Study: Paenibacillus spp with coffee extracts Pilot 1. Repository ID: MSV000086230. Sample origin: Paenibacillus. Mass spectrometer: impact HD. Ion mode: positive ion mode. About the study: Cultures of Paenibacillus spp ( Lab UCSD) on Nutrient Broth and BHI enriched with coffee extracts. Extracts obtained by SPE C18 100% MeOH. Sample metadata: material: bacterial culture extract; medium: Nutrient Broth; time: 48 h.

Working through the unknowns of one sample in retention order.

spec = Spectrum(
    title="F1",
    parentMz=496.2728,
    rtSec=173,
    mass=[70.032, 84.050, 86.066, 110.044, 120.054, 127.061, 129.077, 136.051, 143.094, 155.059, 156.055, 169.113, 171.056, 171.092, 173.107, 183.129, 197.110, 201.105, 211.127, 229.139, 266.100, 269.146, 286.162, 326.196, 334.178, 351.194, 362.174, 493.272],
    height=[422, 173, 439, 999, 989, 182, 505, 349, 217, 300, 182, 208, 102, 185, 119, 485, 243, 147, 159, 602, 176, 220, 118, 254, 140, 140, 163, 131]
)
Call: Fragments with one fitting formula: 173.107 C11H13N2+, 171.092 C11H11N2+. No confident formula. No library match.

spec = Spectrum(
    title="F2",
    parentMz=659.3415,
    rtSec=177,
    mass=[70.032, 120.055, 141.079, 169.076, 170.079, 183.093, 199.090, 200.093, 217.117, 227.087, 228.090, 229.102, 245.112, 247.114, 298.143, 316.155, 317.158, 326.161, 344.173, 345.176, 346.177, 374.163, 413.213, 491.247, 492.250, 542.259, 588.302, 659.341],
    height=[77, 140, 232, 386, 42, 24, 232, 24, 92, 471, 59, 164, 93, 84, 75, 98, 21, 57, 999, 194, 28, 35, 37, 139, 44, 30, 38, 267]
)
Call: Best ion formula, uncertain: C32H47N6O9+. This spectrum alone may not be enough to confirm it. Estimated probability 0.65.
Annotated peaks: 659.341 precursor; 491.247 C19H35N6O9+; 344.173 C17H22N5O3+; 298.143 C18H20NO3+; 247.114 C7H15N6O4+; 169.076 C11H9N2+
Ranked candidates for C32H46N6O9 [M+H]+: CC(N)C(=O)N1CCCC1C(=O)NC(Cc1ccccc1)C(=O)N1CCCC1C(=O)NC(CCC(=O)O)C(=O)NC(C(=O)O)C(C)C (in silico) 13%; none of these 87%

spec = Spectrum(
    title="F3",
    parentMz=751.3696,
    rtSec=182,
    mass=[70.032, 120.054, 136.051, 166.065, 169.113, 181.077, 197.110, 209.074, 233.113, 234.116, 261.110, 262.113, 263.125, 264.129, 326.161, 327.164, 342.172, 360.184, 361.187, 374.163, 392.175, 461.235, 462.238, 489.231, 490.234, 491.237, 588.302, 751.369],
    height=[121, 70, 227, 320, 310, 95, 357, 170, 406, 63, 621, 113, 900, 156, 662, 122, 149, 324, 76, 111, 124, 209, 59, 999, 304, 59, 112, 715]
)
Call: Best ion formula, uncertain: C38H51N6O10+. This spectrum alone may not be enough to confirm it. Estimated probability 0.66.
Annotated peaks: 751.369 precursor; 588.302 C29H42N5O8+; 489.231 C19H33N6O9+; 461.235 C18H33N6O8+; 392.175 C26H22N3O+; 374.163 C26H20N3+; 342.172 C21H20N5+; 263.125 C11H15N6O2+; 261.110 C11H13N6O2+; 233.113 C9H17N2O5+; 166.065 C12H8N+
Ranked candidates for C38H50N6O10 [M+H]+: CC(C)C(NC(=O)C1CCCN1C(=O)C(N)Cc1ccc(O)cc1)C(=O)NC(CCC(=O)O)C(=O)N1CCCC1C(=O)NC(Cc1ccccc1)C(=O)O 49%; none of these 51%

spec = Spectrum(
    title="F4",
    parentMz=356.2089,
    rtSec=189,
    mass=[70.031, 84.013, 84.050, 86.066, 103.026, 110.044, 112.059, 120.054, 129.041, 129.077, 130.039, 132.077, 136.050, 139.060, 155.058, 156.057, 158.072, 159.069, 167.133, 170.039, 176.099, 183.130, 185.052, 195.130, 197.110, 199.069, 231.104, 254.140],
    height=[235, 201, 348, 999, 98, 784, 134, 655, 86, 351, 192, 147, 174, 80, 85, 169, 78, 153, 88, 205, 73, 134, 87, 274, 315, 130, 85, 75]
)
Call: Fragments with one fitting formula: 130.039 C7H4N3+. No confident formula. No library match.

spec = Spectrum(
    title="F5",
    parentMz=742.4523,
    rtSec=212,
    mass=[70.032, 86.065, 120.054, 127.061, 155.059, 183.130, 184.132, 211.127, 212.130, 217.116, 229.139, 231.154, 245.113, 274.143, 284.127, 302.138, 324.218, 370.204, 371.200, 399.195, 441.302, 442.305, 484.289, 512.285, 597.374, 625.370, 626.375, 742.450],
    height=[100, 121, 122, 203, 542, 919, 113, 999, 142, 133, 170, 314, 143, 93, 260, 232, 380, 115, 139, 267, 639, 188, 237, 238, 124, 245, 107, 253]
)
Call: Best ion formula, uncertain: C38H60N7O8+. This spectrum alone may not be enough to confirm it. Estimated probability 0.53.
Annotated peaks: 742.450 precursor; 625.370 C33H49N6O6+; 597.374 C32H49N6O5+; 399.195 C27H27O3+; 371.200 C26H27O2+; 302.138 C17H20NO4+; 284.127 C17H18NO3+; 127.061 C4H7N4O+
Ranked candidates for C38H59N7O8 [M+H]+: CCC(C)C(NC(=O)C(NC(=O)C1CCCN1C(=O)C(Cc1ccccc1)NC(=O)C1CCCN1C(=O)CN)C(C)CC)C(=O)NC(C(=O)O)C(C)C 11%; CCC(C)C(NC(=O)C1CCCN1C(=O)C(Cc1ccccc1)NC(=O)C1CCCN1C(=O)CN)C(=O)NC(CC(C)C)C(=O)NC(C(=O)O)C(C)C 6%; none of these 83%

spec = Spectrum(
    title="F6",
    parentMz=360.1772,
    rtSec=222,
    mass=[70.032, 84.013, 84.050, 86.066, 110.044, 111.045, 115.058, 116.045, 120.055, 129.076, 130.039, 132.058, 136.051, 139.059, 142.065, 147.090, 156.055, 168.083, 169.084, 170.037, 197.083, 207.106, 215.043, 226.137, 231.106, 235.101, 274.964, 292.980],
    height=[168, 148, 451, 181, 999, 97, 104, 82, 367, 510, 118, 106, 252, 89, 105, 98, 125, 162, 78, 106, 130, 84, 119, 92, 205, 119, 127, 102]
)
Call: Fragments with one fitting formula: 142.065 C10H8N+. No confident formula. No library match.

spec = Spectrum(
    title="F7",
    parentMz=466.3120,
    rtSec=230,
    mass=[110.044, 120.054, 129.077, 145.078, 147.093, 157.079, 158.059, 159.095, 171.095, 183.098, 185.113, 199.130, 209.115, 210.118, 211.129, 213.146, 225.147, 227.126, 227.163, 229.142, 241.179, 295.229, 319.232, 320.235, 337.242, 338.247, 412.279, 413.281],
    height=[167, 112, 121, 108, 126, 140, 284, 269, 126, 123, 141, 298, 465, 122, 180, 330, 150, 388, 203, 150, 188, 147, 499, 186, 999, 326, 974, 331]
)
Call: Losses from the precursor: 3 H2O to 412.279. No confident formula. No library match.

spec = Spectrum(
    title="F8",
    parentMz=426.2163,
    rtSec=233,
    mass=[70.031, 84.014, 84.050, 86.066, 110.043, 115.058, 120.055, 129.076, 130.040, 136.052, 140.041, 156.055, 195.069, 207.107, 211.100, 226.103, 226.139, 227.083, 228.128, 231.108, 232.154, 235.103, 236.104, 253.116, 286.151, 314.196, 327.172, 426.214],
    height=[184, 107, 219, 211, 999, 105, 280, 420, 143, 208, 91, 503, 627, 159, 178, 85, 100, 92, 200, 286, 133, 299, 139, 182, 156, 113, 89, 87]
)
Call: Fragments with one fitting formula: 130.040 C7H4N3+. No confident formula. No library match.

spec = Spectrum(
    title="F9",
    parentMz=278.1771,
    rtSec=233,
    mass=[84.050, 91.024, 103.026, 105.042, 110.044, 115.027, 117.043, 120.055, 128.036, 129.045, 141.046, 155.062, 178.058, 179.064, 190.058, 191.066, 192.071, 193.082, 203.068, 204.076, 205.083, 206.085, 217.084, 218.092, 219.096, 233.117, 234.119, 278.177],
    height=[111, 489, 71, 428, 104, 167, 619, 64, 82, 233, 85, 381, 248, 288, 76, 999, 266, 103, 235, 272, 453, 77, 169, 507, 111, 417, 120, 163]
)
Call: No confident formula. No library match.

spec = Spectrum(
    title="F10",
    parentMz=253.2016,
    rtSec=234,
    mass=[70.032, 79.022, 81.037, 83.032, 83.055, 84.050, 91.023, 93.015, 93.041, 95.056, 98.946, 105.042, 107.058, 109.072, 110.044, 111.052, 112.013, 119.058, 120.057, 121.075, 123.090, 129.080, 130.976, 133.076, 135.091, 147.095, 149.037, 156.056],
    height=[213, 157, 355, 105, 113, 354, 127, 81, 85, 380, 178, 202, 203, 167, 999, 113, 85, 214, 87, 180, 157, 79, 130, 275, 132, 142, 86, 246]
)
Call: Fragments with one fitting formula: 135.091 C8H11N2+. No confident formula. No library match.

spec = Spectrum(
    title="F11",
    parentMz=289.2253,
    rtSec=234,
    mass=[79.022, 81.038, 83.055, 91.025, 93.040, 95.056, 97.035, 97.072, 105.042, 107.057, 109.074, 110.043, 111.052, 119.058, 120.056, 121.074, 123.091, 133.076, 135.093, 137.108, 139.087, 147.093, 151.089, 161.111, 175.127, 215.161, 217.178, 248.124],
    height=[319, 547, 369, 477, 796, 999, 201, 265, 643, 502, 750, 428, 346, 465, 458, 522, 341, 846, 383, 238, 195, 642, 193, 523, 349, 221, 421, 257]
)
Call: Fragments with one fitting formula: 139.087 C7H11N2O+, 123.091 C7H11N2+. No confident formula. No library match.

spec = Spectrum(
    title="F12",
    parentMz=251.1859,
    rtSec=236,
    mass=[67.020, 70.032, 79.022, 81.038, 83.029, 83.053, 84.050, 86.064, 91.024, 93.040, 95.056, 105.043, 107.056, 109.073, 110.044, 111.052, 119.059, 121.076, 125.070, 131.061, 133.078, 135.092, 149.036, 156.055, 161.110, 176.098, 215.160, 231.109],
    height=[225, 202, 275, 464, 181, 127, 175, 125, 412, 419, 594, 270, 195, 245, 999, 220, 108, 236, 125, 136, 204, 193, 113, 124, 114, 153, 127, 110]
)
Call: Fragments with one fitting formula: 135.092 C8H11N2+, 121.076 C7H9N2+. No confident formula. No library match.

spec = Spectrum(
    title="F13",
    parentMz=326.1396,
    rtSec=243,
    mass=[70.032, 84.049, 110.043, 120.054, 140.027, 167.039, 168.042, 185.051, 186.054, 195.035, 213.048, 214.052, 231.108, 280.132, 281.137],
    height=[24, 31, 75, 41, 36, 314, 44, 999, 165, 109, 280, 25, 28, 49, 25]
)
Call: Best ion formula, uncertain: C19H20NO4+. A better scan would help confirm this. Some main peaks are unassigned, so the spectrum may be mixed.

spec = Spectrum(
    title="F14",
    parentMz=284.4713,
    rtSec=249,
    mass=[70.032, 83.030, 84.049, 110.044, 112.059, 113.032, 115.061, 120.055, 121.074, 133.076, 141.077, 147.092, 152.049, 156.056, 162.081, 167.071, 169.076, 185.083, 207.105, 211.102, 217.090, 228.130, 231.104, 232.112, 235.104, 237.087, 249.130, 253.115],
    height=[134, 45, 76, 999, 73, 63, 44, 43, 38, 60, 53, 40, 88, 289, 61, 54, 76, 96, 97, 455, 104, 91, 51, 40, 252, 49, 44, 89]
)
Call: No confident formula. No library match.

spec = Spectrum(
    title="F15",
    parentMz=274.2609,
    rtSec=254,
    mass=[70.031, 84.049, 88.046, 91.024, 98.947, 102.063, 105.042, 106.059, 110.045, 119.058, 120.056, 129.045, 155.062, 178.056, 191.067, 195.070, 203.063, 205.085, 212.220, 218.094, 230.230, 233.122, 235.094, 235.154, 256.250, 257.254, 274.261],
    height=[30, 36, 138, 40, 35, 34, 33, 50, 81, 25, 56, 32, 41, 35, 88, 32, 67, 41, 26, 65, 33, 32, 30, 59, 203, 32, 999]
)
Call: Losses from the precursor: H2O to 256.250. No confident formula. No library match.

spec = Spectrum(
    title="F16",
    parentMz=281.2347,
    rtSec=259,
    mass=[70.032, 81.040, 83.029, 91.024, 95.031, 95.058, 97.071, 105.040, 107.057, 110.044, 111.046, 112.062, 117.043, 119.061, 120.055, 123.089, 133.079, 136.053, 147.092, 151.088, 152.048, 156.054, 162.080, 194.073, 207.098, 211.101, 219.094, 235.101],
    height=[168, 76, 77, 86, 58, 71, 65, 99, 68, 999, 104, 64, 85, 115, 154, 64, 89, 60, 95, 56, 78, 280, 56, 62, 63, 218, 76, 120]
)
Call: No confident formula. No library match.

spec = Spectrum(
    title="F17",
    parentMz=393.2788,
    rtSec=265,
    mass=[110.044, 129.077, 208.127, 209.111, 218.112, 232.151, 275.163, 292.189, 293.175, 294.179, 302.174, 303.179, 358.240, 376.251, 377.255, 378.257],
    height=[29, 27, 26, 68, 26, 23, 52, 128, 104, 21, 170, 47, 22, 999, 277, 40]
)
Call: Losses from the precursor: NH3 to 376.251. Candidate ion formulas, none certain: C19H41N2O4S+ (32% of fragment height). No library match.

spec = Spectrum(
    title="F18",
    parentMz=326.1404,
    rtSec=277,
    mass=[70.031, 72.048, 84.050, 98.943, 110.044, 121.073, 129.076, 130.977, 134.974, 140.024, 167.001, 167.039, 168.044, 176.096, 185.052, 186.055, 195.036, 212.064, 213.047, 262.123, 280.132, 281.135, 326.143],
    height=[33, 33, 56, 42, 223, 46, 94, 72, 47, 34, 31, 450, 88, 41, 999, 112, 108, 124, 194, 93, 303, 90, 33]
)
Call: C19H20NO4+; most likely C19H19NO4 as [M+H]+. No structure assigned. Some main peaks are unassigned, so the spectrum may be mixed.

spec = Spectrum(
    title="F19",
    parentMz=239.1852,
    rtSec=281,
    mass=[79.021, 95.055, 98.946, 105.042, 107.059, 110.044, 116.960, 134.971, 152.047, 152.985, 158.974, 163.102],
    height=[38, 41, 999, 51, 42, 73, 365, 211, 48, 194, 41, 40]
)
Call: Reads as inorganic or metal-containing ion. Estimated probability 0.80.
